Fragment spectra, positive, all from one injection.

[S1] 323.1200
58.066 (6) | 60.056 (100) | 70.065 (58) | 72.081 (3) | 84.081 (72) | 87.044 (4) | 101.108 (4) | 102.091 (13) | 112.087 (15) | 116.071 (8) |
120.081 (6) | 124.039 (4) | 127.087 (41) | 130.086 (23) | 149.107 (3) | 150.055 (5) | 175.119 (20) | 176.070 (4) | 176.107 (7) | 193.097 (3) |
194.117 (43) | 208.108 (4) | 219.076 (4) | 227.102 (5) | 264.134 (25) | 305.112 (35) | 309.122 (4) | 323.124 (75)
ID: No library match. Tentative formulas, best first: C10H19N4O8+, score 0.09. Fragments with one fitting formula: 130.086 C6H12NO2+, 127.087 C6H11N2O+, 120.081 C8H10N+, 116.071 C5H10NO2+, 112.087 C5H10N3+, 102.091 C5H12NO+, 84.081 C5H10N+, 70.065 C4H8N+, 58.066 C3H8N+. Often a marker: 84.081 (lysine or pipecolate immonium), 70.065 (proline immonium); isomers are possible. RT 0.5 min.

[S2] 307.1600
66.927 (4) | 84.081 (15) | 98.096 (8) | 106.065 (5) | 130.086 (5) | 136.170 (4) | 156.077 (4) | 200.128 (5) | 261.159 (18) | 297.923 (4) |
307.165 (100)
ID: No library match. Formula: undetermined. Fragments with one fitting formula: 156.077 C6H10N3O2+, 130.086 C6H12NO2+, 106.065 C7H8N+, 98.096 C6H12N+, 84.081 C5H10N+. Often a marker: 84.081 (lysine or pipecolate immonium); isomers are possible. RT 0.7 min.

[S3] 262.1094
67.055 (10) "C5H7+" | 79.941 (7) | 109.101 (100) "C8H13+" | 126.022 (12) "C2H8NO3S+" | 167.155 (10) | 171.937 (8) | 220.947 (7) | 241.208 (8) | 262.112 (13) "C11H20NO4S+ (precursor)"
ID: Ion C11H20NO4S+, likely [M+H]+ of C11H19NO4S; structure open. Confidence 0.71. RT 1.5 min.

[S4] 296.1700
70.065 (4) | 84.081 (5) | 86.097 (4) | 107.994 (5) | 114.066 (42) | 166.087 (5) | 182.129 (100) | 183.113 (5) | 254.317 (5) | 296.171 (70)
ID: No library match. Tentative formulas, best first: C13H22N5O3+, score 0.08. Fragments with one fitting formula: 166.087 C9H12NO2+, 114.066 C4H8N3O+. RT 2.2 min.

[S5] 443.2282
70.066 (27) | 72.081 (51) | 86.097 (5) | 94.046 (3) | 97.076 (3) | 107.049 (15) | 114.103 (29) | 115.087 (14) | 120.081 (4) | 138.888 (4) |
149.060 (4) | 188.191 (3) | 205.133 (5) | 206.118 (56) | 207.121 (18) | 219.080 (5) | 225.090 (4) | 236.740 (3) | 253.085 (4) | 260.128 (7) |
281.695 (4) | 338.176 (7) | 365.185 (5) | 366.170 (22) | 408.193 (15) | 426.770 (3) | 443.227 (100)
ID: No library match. Tentative formulas, best first: C23H31N4O5+, score 0.32. Mass differences fit H2O + NH3 to 408.193. Fragments with one fitting formula: 120.081 C8H10N+, 115.087 C5H11N2O+, 114.103 C5H12N3+, 107.049 C7H7O+, 97.076 C5H9N2+, 86.097 C5H12N+, 72.081 C4H10N+, 70.066 C4H8N+. Often a marker: 70.066 (proline immonium); isomers are possible. RT 2.8 min.

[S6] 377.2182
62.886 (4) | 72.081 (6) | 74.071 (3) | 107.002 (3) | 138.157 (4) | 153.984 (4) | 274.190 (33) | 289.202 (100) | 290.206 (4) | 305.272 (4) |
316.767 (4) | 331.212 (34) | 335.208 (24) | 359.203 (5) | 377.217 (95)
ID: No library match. Tentative formulas, best first: C19H29N4O4+, score 0.52. The first would be C19H28N4O4 as [M+H]+. Assuming C19H29N4O4+: fragments: 335.208 C17H27N4O3+, 331.212 C18H27N4O2+, 289.202 C16H25N4O+, 274.190 C16H24N3O+, 72.081 C4H10N+. Mass differences fit C2H2O to 335.208, CH2O2 to 331.212. RT 2.9 min.

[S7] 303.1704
55.022 (2) | 62.974 (2) | 84.081 (3) | 110.071 (11) | 124.076 (24) "C7H10NO+" | 125.095 (2) | 138.091 (3) | 146.117 (3) | 151.112 (3) | 179.106 (6) "C11H15O2+" |
180.102 (100) "C10H14NO2+" | 239.170 (4) | 248.176 (3) | 257.127 (4) "C15H17N2O2+" | 257.154 (3) | 257.180 (6)
ID: Best ion formula, uncertain: C17H23N2O3+. A better scan would help confirm this. Confidence 0.86. RT 2.9 min.

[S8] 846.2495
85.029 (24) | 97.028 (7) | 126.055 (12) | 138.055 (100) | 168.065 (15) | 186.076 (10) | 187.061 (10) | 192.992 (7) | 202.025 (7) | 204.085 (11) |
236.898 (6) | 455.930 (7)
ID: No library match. Formula: undetermined. Fragments with one fitting formula: 168.065 C8H10NO3+, 138.055 C7H8NO2+, 126.055 C6H8NO2+, 85.029 C4H5O2+. RT 3.0 min.

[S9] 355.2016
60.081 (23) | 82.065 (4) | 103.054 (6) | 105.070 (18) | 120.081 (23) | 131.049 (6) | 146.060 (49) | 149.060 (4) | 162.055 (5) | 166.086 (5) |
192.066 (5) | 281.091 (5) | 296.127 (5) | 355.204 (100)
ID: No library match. Tentative formulas, best first: C21H27N2O3+, score 0.80. The first would be C21H26N2O3 as [M+H]+. Assuming C21H27N2O3+: assigned ions: 296.127 C18H18NO3+, 192.066 C10H10NO3+, 166.086 C9H12NO2+, 162.055 C9H8NO2+, 149.060 C9H9O2+, 146.060 C9H8NO+, 131.049 C9H7O+, 120.081 C8H10N+, 105.070 C8H9+, 103.054 C8H7+, 82.065 C5H8N+, 60.081 C3H10N+. RT 3.1 min.

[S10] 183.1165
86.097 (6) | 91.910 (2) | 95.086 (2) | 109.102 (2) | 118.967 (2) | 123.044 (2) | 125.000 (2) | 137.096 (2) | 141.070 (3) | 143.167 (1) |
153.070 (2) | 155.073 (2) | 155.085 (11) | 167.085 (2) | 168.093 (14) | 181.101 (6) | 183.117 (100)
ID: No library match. Formula: undetermined. Mass differences fit C2H4 to 155.085, C3H6 to 141.070. Fragments with one fitting formula: 155.085 C12H11+, 141.070 C11H9+, 109.102 C8H13+. RT 3.6 min.

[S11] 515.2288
120.081 (75) "C8H10N+" | 132.081 (20) "C9H10N+" | 147.092 (22) "C9H11N2+" | 159.092 (41) "C10H11N2+" | 175.086 (100) "C10H11N2O+" | 187.086 (13) "C11H11N2O+" | 306.160 (26) "C19H20N3O+" | 368.156 (7) | 383.251 (6) | 473.155 (6) |
497.448 (7)
ID: Likely NC(Cc1ccccc1)C(=O)NC(Cc1c[nH]c2ccccc12)C(=O)NC(Cc1ccc(O)cc1)C(=O)O or a close isomer (C29H30N4O5, [M+H]+). Likely class: Polypeptides. Confidence 0.75. RT 3.7 min.
Possible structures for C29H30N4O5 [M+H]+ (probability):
NC(Cc1ccccc1)C(=O)NC(Cc1c[nH]c2ccccc12)C(=O)NC(Cc1ccc(O)cc1)C(=O)O, p=0.75
something else, p=0.25

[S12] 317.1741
75.064 (22) | 78.934 (21) | 81.070 (25) "C6H9+" | 91.912 (84) | 93.070 (25) "C7H9+" | 105.070 (29) "C8H9+" | 119.085 (34) "C9H11+" | 121.101 (45) "C9H13+" | 123.117 (32) "C9H15+" | 123.130 (23) |
143.086 (33) "C11H11+" | 145.101 (42) "C11H13+" | 149.097 (46) "C10H13O+" | 159.117 (41) "C12H15+" | 161.132 (35) "C12H17+" | 163.149 (43) "C12H19+" | 175.112 (27) "C12H15O+" | 177.056 (28) | 195.065 (29) "C10H11O4+" | 253.196 (32) |
271.172 (29) | 299.165 (47) "C19H23O3+" | 299.199 (46) | 317.176 (100) "C19H25O4+ (precursor)"
ID: Best ion formula, uncertain: C19H25O4+. Confidence 0.81. RT 3.8 min.

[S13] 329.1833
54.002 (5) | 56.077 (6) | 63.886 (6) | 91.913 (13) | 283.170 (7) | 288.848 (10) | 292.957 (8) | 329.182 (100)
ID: Best ion formula, uncertain: C17H26N2NaO3+. Another ion of the same compound would help confirm this. RT 4.1 min.

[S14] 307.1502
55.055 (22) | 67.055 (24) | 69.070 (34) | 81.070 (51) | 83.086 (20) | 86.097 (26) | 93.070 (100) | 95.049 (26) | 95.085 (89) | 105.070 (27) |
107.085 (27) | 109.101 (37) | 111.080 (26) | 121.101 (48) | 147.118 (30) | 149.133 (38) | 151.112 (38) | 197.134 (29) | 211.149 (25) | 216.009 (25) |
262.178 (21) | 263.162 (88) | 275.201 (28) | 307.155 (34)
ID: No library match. Tentative formulas, best first: C13H27N2O2S2+, score 0.17. Mass differences fit CO2 to 263.162. Fragments with one fitting formula: 151.112 C10H15O+, 149.133 C11H17+, 121.101 C9H13+, 111.080 C7H11O+, 109.101 C8H13+, 107.085 C8H11+, 105.070 C8H9+, 95.085 C7H11+, 95.049 C6H7O+, 93.070 C7H9+, 86.097 C5H12N+, 83.086 C6H11+, 81.070 C6H9+, 69.070 C5H9+, 67.055 C5H7+, 55.055 C4H7+. Often a marker: 86.097 (leucine or isoleucine immonium); isomers are possible. RT 4.5 min.

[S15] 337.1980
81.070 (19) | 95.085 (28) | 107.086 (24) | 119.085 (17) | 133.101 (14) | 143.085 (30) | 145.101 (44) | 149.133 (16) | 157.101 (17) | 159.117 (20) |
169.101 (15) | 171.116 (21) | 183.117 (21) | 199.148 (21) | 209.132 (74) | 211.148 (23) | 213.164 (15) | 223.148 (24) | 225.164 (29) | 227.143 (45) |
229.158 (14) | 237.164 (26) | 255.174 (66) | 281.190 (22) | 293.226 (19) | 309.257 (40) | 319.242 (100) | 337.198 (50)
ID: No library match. Formula: undetermined. Fragments with one fitting formula: 171.116 C13H15+, 169.101 C13H13+, 159.117 C12H15+, 157.101 C12H13+, 149.133 C11H17+, 145.101 C11H13+, 143.085 C11H11+, 133.101 C10H13+, 119.085 C9H11+, 107.086 C8H11+, 95.085 C7H11+, 81.070 C6H9+. RT 5.4 min.

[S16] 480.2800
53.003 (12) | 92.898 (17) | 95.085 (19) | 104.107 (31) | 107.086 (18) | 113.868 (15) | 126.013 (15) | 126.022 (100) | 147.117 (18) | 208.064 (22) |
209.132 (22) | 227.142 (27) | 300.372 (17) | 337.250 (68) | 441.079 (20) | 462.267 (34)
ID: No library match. Formula: undetermined. Fragments with one fitting formula: 147.117 C11H15+, 107.086 C8H11+, 104.107 C5H14NO+, 95.085 C7H11+. Often a marker: 104.107 (choline); isomers are possible. RT 6.1 min.

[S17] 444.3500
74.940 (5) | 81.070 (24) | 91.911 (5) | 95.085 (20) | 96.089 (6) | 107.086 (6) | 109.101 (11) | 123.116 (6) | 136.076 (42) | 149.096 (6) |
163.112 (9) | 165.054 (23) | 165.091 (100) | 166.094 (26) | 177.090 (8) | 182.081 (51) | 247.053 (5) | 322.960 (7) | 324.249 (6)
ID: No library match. Tentative formulas, best first: C25H50NO3S+, score 0.76. The first would be C25H49NO3S as [M+H]+. Assuming C25H50NO3S+: main product ions: 177.090 C11H13O2+, 165.091 C10H13O2+, 163.112 C11H15O+, 149.096 C10H13O+, 136.076 C8H10NO+, 123.116 C9H15+, 109.101 C8H13+, 107.086 C8H11+, 95.085 C7H11+, 81.070 C6H9+. RT 7.1 min.

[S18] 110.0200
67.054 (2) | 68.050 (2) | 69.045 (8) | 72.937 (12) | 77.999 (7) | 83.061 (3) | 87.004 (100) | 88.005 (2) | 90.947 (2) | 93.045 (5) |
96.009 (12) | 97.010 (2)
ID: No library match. Formula: undetermined. RT 8.9 min.

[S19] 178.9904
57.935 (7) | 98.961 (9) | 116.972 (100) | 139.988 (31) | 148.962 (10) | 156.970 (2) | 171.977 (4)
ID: Reads as inorganic or metal-containing ion. Confidence 0.80. RT 9.1 min.

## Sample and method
Organism: Mus musculus
Mass spectrometer: Q Exactive
Setting: normal light:dark cycle
Material: feces
Method: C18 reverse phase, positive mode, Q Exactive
Social defeat: SD
Treatment: vehicle (borate-buffered saline)
Time: day 48
Latitude and longitude as deposited: 40.10 N, 107.25 W
Strain: C57BL/6N
Project: ONR Primary - Stool
Keywords: GNPS, stool, sleep, metabolomics
